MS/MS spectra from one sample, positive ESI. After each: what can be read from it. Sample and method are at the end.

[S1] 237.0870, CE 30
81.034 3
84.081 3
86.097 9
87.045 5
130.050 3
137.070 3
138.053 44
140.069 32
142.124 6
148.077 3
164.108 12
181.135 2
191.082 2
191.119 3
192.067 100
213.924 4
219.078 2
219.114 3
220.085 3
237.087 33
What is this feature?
Ion formula probably C11H13N2O4+. A better scan would help confirm this. Estimated probability 0.66.
Fragment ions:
- 87.045 C4H7O2+
- 192.067 C10H10NO3+ (CH3NO lost)
- 237.087 precursor

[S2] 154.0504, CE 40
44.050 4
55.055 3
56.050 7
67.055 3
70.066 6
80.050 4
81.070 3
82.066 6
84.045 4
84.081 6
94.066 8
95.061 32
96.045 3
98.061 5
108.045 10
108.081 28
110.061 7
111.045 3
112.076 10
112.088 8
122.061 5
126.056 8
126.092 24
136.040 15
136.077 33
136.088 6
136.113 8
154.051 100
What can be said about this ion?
Ion C7H8NO3+, likely [M+H]+ of C7H7NO3; structure open.

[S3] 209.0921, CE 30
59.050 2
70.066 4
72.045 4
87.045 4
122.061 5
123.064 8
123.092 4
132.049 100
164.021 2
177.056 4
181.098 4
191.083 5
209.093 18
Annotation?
Ion formula probably C10H13N2O3+. A better scan would help confirm this. Much of the strong signal is not assigned to this ion.

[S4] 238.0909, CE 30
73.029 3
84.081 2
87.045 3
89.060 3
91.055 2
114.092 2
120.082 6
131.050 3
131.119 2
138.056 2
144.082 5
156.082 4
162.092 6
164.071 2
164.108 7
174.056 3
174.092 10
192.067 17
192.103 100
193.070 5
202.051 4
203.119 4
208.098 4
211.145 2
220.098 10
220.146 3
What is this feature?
Ion formula probably C11H13N2O4+. The selected precursor is its M+1 isotope peak.

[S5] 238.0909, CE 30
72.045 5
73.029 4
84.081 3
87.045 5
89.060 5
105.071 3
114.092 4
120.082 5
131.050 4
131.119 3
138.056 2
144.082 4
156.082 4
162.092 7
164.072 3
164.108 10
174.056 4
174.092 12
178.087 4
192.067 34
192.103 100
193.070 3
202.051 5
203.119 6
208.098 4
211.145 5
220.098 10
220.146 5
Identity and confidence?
Ion formula probably C11H13N2O4+. The selected precursor is its M+1 isotope peak.

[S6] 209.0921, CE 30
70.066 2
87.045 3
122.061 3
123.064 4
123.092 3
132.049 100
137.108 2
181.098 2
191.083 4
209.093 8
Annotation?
Ion formula probably C10H13N2O3+. A better scan would help confirm this. Much of the strong signal is not assigned to this ion.

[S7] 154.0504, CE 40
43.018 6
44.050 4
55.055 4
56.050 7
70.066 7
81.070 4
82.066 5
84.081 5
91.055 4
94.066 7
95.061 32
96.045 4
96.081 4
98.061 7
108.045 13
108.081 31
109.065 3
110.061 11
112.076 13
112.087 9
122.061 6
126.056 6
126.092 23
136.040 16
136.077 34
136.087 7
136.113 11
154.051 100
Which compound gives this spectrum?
Ion C7H8NO3+, likely [M+H]+ of C7H7NO3; structure open.

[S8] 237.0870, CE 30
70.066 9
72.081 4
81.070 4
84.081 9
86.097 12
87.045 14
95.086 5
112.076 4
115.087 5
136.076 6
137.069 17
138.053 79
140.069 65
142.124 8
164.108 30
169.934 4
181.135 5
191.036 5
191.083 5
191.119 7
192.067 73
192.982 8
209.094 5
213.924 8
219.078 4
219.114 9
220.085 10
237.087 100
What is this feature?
Ion formula probably C11H13N2O4+. A better scan would help confirm this.

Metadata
MS platform: Thermo Orbitrap Exploris 480
Sample metadata: clinical group: ME/CFS patient; material: feces; extract: 50% methanol, C18 solid phase extraction; sample source: Fecal sample; condition: MECFS; chromatography: Reversed phase; CORTECS UPLC T3 (50 x 2.1mm, 1.6um)
Dataset: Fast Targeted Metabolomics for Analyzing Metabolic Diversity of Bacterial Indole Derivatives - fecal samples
